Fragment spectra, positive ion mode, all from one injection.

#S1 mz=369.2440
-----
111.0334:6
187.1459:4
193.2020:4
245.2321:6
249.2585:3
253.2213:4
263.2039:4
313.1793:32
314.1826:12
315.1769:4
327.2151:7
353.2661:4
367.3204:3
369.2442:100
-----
Best ion formula, uncertain: C19H38NaO3S+. Another ion of the same compound would help confirm this. Retention 7.0 min.

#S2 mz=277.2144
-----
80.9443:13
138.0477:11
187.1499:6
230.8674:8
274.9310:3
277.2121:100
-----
Composition C16H30NaO2+; not identified further. Another ion of the same compound would help confirm this. Retention 7.1 min.

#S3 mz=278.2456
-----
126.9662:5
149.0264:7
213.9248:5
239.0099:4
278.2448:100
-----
Best ion formula, uncertain: C16H33NNaO+. Another ion of the same compound would help confirm this. Retention 7.1 min.

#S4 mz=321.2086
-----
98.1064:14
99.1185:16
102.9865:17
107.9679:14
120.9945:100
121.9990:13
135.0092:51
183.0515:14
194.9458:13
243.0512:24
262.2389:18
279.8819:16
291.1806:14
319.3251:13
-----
Composition C16H33O4S+; not identified further. A better scan would help confirm this. Much of the strong signal is not assigned to this ion. Retention 7.1 min.

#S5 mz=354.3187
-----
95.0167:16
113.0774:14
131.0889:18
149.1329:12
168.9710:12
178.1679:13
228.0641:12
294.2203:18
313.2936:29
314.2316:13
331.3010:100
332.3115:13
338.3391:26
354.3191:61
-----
Fragments with one fitting formula: 149.1329 C11H17+. Retention 7.1 min.

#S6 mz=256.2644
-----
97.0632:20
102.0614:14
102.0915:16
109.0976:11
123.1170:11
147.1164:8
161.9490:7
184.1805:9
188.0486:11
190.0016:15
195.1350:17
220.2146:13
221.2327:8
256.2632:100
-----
C16H34NO+; most likely C16H33NO as [M+H]+. No structure assigned. Retention 7.1 min.

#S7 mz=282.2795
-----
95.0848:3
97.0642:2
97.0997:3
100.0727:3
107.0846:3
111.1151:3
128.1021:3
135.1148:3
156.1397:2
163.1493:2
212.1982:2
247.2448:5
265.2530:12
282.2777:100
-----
Composition C18H36NO+; not identified further. Retention 7.2 min.

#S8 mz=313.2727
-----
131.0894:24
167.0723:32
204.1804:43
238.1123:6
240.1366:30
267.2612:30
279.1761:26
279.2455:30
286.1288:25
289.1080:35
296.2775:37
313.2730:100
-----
Best ion formula, uncertain: C19H37O3+. A better scan would help confirm this. Much of the strong signal is not assigned to this ion. Retention 7.2 min.

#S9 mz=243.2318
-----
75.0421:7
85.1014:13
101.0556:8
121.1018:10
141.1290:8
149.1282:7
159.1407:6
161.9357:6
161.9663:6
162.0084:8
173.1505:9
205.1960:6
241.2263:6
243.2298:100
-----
C15H31O2+; most likely C15H30O2 as [M+H]+. No structure assigned. Retention 7.2 min.

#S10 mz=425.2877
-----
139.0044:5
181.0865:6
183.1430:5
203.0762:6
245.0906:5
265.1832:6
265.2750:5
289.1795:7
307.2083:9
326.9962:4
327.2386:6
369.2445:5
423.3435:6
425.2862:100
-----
Best ion formula, uncertain: C22H42NaO6+. Another ion of the same compound would help confirm this. Retention 7.2 min.

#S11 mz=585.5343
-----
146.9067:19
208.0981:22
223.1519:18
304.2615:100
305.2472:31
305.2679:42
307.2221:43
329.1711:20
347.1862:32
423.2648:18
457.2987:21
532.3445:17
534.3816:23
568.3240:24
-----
Composition C36H70N2NaO2+; not identified further. Another ion of the same compound would help confirm this. Much of the strong signal is not assigned to this ion. Retention 7.2 min.

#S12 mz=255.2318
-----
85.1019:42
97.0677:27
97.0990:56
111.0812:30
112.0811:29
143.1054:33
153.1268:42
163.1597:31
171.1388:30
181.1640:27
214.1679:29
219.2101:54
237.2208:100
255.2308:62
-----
C16H31O2+; most likely C16H30O2 as [M+H]+. No structure assigned. Retention 7.3 min.

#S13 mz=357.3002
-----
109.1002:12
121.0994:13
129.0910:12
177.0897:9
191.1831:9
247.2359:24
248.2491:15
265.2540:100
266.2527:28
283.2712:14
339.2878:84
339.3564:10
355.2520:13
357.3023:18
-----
C21H41O4+; most likely C21H40O4 as [M+H]+. No structure assigned. Estimated probability 0.88. Retention 7.3 min.
Peak formulas, by exact mass: 357.3023 C21H41O4+ precursor | 339.2878 C21H39O3+ (loss of H2O) | 265.2540 C18H33O+ (loss of C3H8O3) | 129.0910 C7H13O2+ | 109.1002 C8H13+

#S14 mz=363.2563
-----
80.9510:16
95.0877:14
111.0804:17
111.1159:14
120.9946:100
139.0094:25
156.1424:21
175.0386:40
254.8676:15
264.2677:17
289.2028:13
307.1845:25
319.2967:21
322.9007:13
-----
Best ion formula, uncertain: C19H39O4S+. A better scan would help confirm this. Retention 7.3 min.

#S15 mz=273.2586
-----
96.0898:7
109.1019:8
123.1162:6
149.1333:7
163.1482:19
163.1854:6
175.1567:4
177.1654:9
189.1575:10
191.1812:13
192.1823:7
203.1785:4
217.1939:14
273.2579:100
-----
Composition C20H33+; not identified further. Retention 7.4 min.

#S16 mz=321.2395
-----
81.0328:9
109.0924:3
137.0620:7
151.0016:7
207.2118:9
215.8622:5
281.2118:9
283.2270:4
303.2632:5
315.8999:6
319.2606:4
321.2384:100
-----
Best ion formula, uncertain: C18H34NaO3+. Another ion of the same compound would help confirm this. Retention 7.4 min.

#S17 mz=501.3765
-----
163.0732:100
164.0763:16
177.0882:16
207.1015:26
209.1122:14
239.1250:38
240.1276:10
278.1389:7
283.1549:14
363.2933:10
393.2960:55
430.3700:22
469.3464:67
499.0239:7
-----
Best ion formula, uncertain: C24H49N6O5+. Estimated probability 0.51. Retention 7.4 min.
Peak formulas, by exact mass: 469.3464 C23H45N6O4+ (loss of CH4O) | 283.1549 C15H23O5+ | 239.1250 C9H15N6O2+ | 209.1122 C7H17N2O5+ | 207.1015 C12H15O3+ | 177.0882 C7H9N6+ | 163.0732 C6H7N6+

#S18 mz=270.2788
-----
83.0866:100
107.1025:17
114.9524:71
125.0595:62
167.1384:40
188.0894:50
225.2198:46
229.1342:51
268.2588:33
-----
Mass differences fit C2H7N to 225.2198. Fragments with one fitting formula: 83.0866 C6H11+. Retention 7.4 min.

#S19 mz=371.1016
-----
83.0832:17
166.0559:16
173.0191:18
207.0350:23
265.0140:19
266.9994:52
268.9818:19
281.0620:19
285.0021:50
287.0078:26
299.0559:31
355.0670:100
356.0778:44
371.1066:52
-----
Reads as siloxane background ion. A better scan would help confirm this. Estimated probability 0.93. Retention 7.5 min.

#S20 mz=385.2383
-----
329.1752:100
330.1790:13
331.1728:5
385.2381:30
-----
Best ion formula, uncertain: C24H33O4+. A better scan would help confirm this. Estimated probability 0.78. Retention 7.5 min.
Peak formulas, by exact mass: 385.2381 C24H33O4+ precursor | 329.1752 C20H25O4+ (loss of C4H8)

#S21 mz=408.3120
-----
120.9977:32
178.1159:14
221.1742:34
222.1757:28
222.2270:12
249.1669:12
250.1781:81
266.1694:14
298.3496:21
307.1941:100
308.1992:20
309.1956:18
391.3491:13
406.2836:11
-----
Best ion formula, uncertain: C24H42NO4+. Much of the strong signal is not assigned to this ion. Retention 7.5 min.

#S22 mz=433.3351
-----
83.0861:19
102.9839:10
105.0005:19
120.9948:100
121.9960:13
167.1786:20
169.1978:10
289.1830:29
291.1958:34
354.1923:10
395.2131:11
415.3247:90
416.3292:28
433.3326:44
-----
Mass differences fit H2O to 415.3247. Fragments with one fitting formula: 167.1786 C12H23+, 83.0861 C6H11+. Retention 7.6 min.

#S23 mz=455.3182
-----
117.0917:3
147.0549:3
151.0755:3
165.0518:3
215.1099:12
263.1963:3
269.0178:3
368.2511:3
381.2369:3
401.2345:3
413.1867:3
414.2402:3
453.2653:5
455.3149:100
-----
Best ion formula, uncertain: C29H43O4+. A better scan would help confirm this. Retention 7.6 min.

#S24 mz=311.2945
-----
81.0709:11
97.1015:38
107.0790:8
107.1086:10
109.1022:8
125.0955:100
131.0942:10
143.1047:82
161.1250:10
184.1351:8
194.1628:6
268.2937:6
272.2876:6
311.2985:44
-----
C20H39O2+; most likely C20H38O2 as [M+H]+. No structure assigned. A better scan would help confirm this. Estimated probability 0.75. Retention 7.6 min.
Peak formulas, by exact mass: 125.0955 C8H13O+ (loss of C12H26O) | 109.1022 C8H13+ | 97.1015 C7H13+ | 81.0709 C6H9+

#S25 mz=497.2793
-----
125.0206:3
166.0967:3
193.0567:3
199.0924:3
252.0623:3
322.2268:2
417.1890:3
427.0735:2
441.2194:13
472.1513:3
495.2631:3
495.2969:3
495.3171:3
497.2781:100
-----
Composition C28H43NaO4P+; not identified further. Another ion of the same compound would help confirm this. Retention 7.6 min.

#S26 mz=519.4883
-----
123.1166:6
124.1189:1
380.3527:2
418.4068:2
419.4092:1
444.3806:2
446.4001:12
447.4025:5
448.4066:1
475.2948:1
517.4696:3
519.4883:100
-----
C33H63N2O2+; most likely C33H62N2O2 as [M+H]+. No structure assigned. Estimated probability 0.84. Retention 7.6 min.
Possible structures for C33H62N2O2 [M+H]+ (probability): CCCCCCCCCCCCCCCCCCCCC1CC(=O)N(C2CC(C)(C)NC(C)(C)C2)C1=O (in silico) 19% | CCCCCCCCCCC1(CCCCCCCCCC)CC(=O)N(C2CC(C)(C)NC(C)(C)C2)C1=O 7% | none of these 74%
Peak formulas, by exact mass: 519.4883 C33H63N2O2+ precursor | 446.4001 C29H52NO2+ (loss of C4H11N) | 418.4068 C28H52NO+ (loss of C5H11NO) | 380.3527 C24H46NO2+ (loss of C9H17N) | 123.1166 C9H15+

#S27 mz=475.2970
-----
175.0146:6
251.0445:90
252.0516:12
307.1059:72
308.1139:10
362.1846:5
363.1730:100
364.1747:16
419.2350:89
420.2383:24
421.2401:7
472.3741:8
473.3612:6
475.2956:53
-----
Composition C28H44O4P+; not identified further. A better scan would help confirm this. Retention 7.6 min.

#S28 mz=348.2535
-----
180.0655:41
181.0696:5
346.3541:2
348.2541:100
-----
Best ion formula, uncertain: C21H34NO3+. A better scan would help confirm this. Estimated probability 0.88. Retention 7.7 min.
Peak formulas, by exact mass: 348.2541 C21H34NO3+ precursor | 180.0655 C9H10NO3+ (loss of C12H24)

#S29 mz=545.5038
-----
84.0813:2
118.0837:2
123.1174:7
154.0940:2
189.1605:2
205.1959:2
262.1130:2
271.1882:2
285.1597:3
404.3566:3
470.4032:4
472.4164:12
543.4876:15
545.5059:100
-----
Fragments with one fitting formula: 123.1174 C9H15+, 84.0813 C5H10N+. Candidate ion formulas, none certain: C35H65N2O2+ (49% of fragment height). Retention 7.7 min.

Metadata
Sample origin: Homo sapiens
Acquired on: maXis
Clinical group: severe dental caries
Dentition stage: Primary
Material: saliva
Method: C18 reverse phase, ESI positive, maXis
Extract: methanol-water (4:1)
Dataset: Children Saliva
